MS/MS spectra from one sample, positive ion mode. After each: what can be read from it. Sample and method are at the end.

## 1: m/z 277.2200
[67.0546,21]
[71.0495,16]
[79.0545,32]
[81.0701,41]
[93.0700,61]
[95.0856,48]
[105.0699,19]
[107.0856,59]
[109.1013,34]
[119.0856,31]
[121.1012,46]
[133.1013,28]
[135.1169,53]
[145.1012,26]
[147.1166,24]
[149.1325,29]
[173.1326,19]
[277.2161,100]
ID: Fragments with one fitting formula: 71.0495 C4H7O+, 67.0546 C5H7+. Tentative formulas, best first: C15H33O2S+, score 0.16. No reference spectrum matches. Retention time: 252 s.

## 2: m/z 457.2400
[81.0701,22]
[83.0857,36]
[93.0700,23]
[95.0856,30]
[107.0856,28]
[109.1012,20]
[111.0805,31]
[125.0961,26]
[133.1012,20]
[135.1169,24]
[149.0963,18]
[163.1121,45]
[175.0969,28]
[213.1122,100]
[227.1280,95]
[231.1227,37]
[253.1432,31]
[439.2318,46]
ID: Best ion formula, uncertain: C21H38NaO9+. Another ion of the same compound would help confirm this. Retention time: 253 s.
Assigned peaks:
  81.0701: C6H9+
  83.0857: C6H11+
  93.0700: C7H9+
  95.0856: C7H11+
  107.0856: C8H11+
  109.1012: C8H13+
  111.0805: C7H11O+
  135.1169: C10H15+
  149.0963: C10H13O+
  163.1121: C11H15O+
  175.0969: C8H15O4+
  213.1122: C11H17O4+
  227.1280: C12H19O4+
  231.1227: C11H19O5+
  253.1432: C14H21O4+
  439.2318: C21H36NaO8+ loss of H2O

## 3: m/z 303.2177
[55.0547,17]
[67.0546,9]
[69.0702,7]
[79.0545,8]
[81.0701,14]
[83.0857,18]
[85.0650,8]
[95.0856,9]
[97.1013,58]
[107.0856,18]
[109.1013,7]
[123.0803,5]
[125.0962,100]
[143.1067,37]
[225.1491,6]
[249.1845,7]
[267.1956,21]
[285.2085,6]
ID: C16H31O5+; most likely C16H30O5 as [M+H]+. No structure assigned. A better scan would help confirm this. Retention time: 253 s.
Assigned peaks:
  55.0547: C4H7+
  67.0546: C5H7+
  69.0702: C5H9+
  79.0545: C6H7+
  81.0701: C6H9+
  83.0857: C6H11+
  85.0650: C5H9O+
  95.0856: C7H11+
  97.1013: C7H13+
  107.0856: C8H11+ loss of C8H20O5
  109.1013: C8H13+ loss of C8H18O5
  143.1067: C8H15O2+ loss of C8H16O3
  225.1491: C13H21O3+ loss of C3H10O2
  249.1845: C16H25O2+ loss of 3 H2O
  267.1956: C16H27O3+ loss of 2 H2O

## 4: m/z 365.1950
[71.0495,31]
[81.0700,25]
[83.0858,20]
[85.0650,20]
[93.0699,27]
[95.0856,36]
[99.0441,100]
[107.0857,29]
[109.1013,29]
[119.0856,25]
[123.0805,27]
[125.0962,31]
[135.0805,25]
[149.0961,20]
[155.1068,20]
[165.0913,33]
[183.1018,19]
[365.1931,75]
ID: Best ion formula, uncertain: C18H30NaO6+. Another ion of the same compound would help confirm this. Retention time: 254 s.
Assigned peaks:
  71.0495: C4H7O+
  81.0700: C6H9+
  83.0858: C6H11+
  85.0650: C5H9O+
  93.0699: C7H9+
  95.0856: C7H11+
  99.0441: C5H7O2+
  107.0857: C8H11+
  109.1013: C8H13+
  119.0856: C9H11+
  149.0961: C10H13O+
  155.1068: C9H15O2+
  165.0913: C10H13O2+
  183.1018: C10H15O3+ loss of C8H15NaO3
  365.1931: C18H30NaO6+ precursor

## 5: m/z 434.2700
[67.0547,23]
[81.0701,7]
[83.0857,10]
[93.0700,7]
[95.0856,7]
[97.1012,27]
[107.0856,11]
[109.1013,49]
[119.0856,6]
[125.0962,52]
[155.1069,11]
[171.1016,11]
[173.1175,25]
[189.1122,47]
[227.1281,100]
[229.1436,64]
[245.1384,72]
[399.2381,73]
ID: Fragments with one fitting formula: 155.1069 C9H15O2+, 119.0856 C9H11+, 109.1013 C8H13+, 107.0856 C8H11+, 97.1012 C7H13+, 95.0856 C7H11+, 93.0700 C7H9+, 83.0857 C6H11+, 81.0701 C6H9+, 67.0547 C5H7+. No formula scored well. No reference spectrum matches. Retention time: 254 s.

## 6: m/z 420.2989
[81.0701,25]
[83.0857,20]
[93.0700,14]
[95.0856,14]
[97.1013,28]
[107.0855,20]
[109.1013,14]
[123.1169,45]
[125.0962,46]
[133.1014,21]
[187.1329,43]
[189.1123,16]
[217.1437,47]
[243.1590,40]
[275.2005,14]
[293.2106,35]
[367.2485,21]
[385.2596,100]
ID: Fragments with one fitting formula: 123.1169 C9H15+, 109.1013 C8H13+, 107.0855 C8H11+, 97.1013 C7H13+, 95.0856 C7H11+, 93.0700 C7H9+, 83.0857 C6H11+, 81.0701 C6H9+. No formula scored well. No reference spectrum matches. Retention time: 254 s.

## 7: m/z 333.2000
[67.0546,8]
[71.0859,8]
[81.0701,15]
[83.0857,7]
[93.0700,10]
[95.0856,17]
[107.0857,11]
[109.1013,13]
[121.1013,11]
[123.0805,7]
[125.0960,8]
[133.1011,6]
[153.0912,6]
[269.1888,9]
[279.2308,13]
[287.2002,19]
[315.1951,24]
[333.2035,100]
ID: Fragments with one fitting formula: 109.1013 C8H13+, 107.0857 C8H11+, 95.0856 C7H11+, 93.0700 C7H9+, 83.0857 C6H11+, 81.0701 C6H9+, 71.0859 C5H11+, 67.0546 C5H7+. No formula scored well. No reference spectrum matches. Retention time: 255 s.

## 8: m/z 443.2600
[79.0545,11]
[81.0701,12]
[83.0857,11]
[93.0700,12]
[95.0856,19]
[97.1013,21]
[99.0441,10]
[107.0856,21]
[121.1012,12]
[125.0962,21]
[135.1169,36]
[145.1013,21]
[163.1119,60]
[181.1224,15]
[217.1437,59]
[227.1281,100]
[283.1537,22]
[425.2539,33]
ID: Fragments with one fitting formula: 163.1119 C11H15O+, 145.1013 C11H13+, 135.1169 C10H15+, 107.0856 C8H11+, 97.1013 C7H13+, 95.0856 C7H11+, 93.0700 C7H9+, 83.0857 C6H11+, 81.0701 C6H9+, 79.0545 C6H7+. No formula scored well. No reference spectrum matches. Retention time: 255 s.

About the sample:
Sample origin: Homo sapiens
Instrument: Q Exactive
Study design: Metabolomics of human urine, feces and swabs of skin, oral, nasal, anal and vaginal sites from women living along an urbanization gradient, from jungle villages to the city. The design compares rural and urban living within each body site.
Material: nasal cavity
Clinical group: healthy
Extract: ethanol-water (9:1)
Method: C18 positive ESI, Q Exactive
Dataset: Amerindians UrbanizationGradient
Tags: feces, urine, skin, urban
